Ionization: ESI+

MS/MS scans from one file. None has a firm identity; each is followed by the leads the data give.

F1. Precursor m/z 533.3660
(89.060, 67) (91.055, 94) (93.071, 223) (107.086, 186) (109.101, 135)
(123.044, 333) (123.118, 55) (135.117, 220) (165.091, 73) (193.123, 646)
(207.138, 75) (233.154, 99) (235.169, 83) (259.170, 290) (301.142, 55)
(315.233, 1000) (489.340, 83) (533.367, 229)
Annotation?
Formula candidates: C35H49O4+ (score 0.19, explains 92%). Small ions: 135.117 C10H15+, 123.118 C9H15+, 109.101 C8H13+, 107.086 C8H11+, 93.071 C7H9+, 91.055 C7H7+, 89.060 C4H9O2+.

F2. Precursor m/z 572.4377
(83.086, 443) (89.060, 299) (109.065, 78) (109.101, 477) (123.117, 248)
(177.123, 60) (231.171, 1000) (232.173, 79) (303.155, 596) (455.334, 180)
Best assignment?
Small ions: 123.117 C9H15+, 109.101 C8H13+, 89.060 C4H9O2+, 83.086 C6H11+.

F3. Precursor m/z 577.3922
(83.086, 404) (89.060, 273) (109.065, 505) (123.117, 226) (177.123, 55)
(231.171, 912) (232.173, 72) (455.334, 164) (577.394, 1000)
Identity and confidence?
Small ions: 123.117 C9H15+, 89.060 C4H9O2+, 83.086 C6H11+.

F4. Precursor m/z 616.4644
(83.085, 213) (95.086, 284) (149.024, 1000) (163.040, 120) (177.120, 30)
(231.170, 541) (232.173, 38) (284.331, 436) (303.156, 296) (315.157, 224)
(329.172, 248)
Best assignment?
Small ions: 95.086 C7H11+, 83.085 C6H11+.

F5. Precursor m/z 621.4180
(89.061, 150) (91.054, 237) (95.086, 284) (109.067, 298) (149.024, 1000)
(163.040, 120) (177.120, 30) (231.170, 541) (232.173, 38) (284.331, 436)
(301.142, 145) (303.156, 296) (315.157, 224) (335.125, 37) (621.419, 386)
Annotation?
Small ions: 95.086 C7H11+, 91.054 C7H7+, 89.061 C4H9O2+.

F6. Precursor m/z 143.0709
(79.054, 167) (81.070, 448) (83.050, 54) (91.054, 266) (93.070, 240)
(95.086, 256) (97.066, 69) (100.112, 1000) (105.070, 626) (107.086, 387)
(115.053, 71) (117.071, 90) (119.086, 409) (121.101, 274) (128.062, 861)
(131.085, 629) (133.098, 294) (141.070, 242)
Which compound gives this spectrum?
Neutral losses: CH2O2 + H2O to 79.054. Small ions: 105.070 C8H9+, 95.086 C7H11+, 93.070 C7H9+, 91.054 C7H7+, 83.050 C5H7O+, 81.070 C6H9+, 79.054 C6H7+.

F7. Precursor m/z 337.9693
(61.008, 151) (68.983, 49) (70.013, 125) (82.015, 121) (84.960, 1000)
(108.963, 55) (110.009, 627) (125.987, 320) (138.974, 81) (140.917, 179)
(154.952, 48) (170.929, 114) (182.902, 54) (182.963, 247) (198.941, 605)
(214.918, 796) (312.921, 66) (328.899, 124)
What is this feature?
Likely inorganic or metal-containing ion. Estimated probability 0.65.

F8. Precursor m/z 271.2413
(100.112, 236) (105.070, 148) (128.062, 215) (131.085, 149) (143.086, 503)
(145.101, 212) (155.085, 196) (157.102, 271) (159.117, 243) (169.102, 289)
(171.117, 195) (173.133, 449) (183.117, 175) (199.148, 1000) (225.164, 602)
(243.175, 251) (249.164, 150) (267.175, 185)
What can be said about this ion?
Small ions: 173.133 C13H17+, 171.117 C13H15+, 159.117 C12H15+, 157.102 C12H13+, 145.101 C11H13+, 143.086 C11H11+, 131.085 C10H11+, 105.070 C8H9+.

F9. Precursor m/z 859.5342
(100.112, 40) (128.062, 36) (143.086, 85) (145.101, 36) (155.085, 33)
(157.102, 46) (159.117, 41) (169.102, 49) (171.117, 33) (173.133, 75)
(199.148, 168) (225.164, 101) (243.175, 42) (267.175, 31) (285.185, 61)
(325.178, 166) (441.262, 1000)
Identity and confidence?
Small ions: 173.133 C13H17+, 143.086 C11H11+.

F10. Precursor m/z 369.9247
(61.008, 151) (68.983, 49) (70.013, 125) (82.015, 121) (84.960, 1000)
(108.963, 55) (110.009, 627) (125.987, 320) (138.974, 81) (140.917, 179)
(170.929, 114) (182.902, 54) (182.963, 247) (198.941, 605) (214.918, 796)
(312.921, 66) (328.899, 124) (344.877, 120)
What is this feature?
Likely inorganic or metal-containing ion. Estimated probability 0.65.

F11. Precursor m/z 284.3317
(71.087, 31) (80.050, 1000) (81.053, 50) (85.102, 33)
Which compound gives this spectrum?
Ion formula C19H42N+; adduct and structure open.

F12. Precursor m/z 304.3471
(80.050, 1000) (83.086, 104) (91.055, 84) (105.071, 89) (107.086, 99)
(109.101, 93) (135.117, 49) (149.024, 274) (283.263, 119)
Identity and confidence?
Small ions: 91.055 C7H7+, 83.086 C6H11+, 80.050 C5H6N+.

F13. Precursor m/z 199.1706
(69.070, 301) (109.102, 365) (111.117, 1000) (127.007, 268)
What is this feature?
C12H23O2+; most likely C12H22O2 as [M+H]+. No structure assigned. Estimated probability 0.78.
Candidates for C12H22O2 [M+H]+, with the chance of each: 34% 1-Octen-3-yl butyrate, C=CC(CCCCC)OC(=O)CCC; 66% something else
Peak formulas, by exact mass: 69.070 C5H9+ loss of C7H14O2; 109.102 C8H13+ loss of C4H10O2; 111.117 C8H15+ loss of C4H8O2

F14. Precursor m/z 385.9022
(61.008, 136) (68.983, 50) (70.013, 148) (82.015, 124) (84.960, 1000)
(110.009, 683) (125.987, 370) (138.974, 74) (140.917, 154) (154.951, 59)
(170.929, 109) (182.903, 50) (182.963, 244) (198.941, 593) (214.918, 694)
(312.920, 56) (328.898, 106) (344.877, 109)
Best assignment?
Likely inorganic or metal-containing ion. Estimated probability 0.65.

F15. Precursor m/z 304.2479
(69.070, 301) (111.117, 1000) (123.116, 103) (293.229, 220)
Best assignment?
Best ion formula, uncertain: C16H34NO4+. Estimated probability 0.54.
Candidates for C16H30O4 [M+NH4]+, with the chance of each: 48% 2,2,4-Trimethyl-1,3-pentadienol diisobutyrate, CC(C)C(=O)OCC(C)(C)C(OC(=O)C(C)C)C(C)C; 52% something else
Peak formulas, by exact mass: 69.070 C5H9+; 111.117 C8H15+ loss of C8H19NO4

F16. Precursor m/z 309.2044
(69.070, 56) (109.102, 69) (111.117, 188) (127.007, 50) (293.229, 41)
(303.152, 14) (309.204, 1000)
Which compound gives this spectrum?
[M+Na]+ of C16H30O4; best candidate, uncertain: 2,2,4-Trimethyl-1,3-pentadienol diisobutyrate, CC(C)C(=O)OCC(C)(C)C(OC(=O)C(C)C)C(C)C. Class: Carboxylic acids and derivatives. Estimated probability 0.65.
Candidates for C16H30O4 [M+Na]+, with the chance of each: 65% 2,2,4-Trimethyl-1,3-pentadienol diisobutyrate, CC(C)C(=O)OCC(C)(C)C(OC(=O)C(C)C)C(C)C; 6% CCCC(=O)OC(C(C)C)C(C)(C)COC(=O)C(C)C; 29% something else
Peak formulas, by exact mass: 69.070 C5H9+; 109.102 C8H13+; 111.117 C8H15+ loss of C8H15NaO4; 309.204 C16H30NaO4+ (precursor)

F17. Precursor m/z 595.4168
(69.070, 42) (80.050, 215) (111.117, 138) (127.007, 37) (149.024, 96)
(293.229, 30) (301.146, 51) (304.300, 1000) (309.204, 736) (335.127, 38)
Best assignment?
Small ions: 111.117 C8H15+, 80.050 C5H6N+.

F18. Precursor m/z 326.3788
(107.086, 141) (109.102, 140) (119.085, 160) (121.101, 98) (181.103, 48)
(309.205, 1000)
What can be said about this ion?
Best ion formula, uncertain: C22H48N+. Much of the strong signal is not assigned to this ion.

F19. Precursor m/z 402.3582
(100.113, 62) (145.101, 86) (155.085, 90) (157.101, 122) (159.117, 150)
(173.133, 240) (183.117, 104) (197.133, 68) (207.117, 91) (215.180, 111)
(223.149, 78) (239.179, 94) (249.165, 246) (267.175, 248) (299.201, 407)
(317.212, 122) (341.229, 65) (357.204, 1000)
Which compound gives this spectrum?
Small ions: 173.133 C13H17+, 159.117 C12H15+, 157.101 C12H13+, 145.101 C11H13+, 100.113 C6H14N+.

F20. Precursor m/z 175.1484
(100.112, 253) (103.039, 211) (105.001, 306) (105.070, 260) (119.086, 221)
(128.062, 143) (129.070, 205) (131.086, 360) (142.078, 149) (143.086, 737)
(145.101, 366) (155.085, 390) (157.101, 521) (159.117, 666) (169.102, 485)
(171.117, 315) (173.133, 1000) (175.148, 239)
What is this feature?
Best ion formula, uncertain: C13H19+. Much of the strong signal is not assigned to this ion.

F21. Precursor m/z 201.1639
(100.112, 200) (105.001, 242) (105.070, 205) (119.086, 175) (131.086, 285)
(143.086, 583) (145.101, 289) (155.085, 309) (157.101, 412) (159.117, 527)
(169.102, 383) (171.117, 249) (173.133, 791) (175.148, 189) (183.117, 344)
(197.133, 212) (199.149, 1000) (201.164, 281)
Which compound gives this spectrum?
Ion formula C15H21+; adduct and structure open. Estimated probability 0.99.
Peak formulas, by exact mass: 105.070 C8H9+ loss of C7H12; 119.086 C9H11+ loss of C6H10; 131.086 C10H11+ loss of C5H10; 143.086 C11H11+ loss of C4H10; 145.101 C11H13+ loss of C4H8; 157.101 C12H13+ loss of C3H8; 159.117 C12H15+ loss of C3H6; 171.117 C13H15+ loss of C2H6; 173.133 C13H17+ loss of C2H4; 175.148 C13H19+ loss of C2H2; 201.164 C15H21+ (precursor)

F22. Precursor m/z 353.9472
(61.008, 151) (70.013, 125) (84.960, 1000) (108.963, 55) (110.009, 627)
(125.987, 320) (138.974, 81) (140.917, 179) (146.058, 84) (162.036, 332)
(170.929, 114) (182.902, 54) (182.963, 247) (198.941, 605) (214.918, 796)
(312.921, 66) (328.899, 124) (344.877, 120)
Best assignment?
Likely inorganic or metal-containing ion. Estimated probability 0.80.

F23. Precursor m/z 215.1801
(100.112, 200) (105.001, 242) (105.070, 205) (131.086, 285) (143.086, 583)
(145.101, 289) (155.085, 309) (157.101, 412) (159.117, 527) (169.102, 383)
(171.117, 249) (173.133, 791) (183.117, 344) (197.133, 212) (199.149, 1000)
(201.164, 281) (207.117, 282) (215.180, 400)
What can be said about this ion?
Best ion formula, uncertain: C16H23+. Estimated probability 0.82.
Peak formulas, by exact mass: 105.070 C8H9+ loss of C8H14; 131.086 C10H11+ loss of C6H12; 143.086 C11H11+ loss of C5H12; 145.101 C11H13+ loss of C5H10; 157.101 C12H13+ loss of C4H10; 159.117 C12H15+ loss of C4H8; 171.117 C13H15+ loss of C3H8; 173.133 C13H17+ loss of C3H6; 199.149 C15H19+ loss of CH4; 201.164 C15H21+ loss of CH2; 215.180 C16H23+ (precursor)

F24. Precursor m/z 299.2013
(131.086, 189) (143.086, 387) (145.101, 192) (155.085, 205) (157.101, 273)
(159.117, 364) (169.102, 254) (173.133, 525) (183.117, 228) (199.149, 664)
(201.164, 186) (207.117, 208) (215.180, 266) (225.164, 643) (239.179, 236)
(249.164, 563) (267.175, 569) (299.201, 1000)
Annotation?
C20H27O2+; most likely C20H30O4 as [M+H-2H2O]+. No structure assigned. Estimated probability 0.89.
Candidates for C20H30O4 [M+H-2H2O]+, with the chance of each: 28% COC1CC(C)C=C2C=CC(C)C(CCC3CC(O)CC(=O)O3)C21; 6% COC1CC(=O)OC(CCC2C(C)C=CC3=CC(C)CC(O)C32)C1 (in silico); 4% CCC1C=CC2=CC(C)CC(O)C2C1CCC1CC(O)CC(=O)O1; 62% something else
Peak formulas, by exact mass: 131.086 C10H11+ loss of C10H16O2; 143.086 C11H11+ loss of C9H16O2; 145.101 C11H13+ loss of C9H14O2; 157.101 C12H13+ loss of C8H14O2; 159.117 C12H15+ loss of C8H12O2; 169.102 C13H13+ loss of C7H14O2; 173.133 C13H17+ loss of C7H10O2; 183.117 C14H15+ loss of C6H12O2; 199.149 C15H19+ loss of C5H8O2; 201.164 C15H21+ loss of C5H6O2; 215.180 C16H23+ loss of C4H4O2; 225.164 C17H21+ loss of C3H6O2; 239.179 C18H23+ loss of C2H4O2; 249.164 C19H21+ loss of CH6O2; 267.175 C19H23O+ loss of CH4O; 299.201 C20H27O2+ (precursor)

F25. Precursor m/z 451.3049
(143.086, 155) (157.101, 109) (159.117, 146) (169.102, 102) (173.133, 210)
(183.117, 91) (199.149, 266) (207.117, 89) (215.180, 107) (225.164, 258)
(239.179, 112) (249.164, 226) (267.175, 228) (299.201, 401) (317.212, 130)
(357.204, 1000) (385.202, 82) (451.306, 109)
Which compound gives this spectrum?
C26H43O6+; most likely C26H42O6 as [M+H]+. No structure assigned. Much of the strong signal is not assigned to this ion.
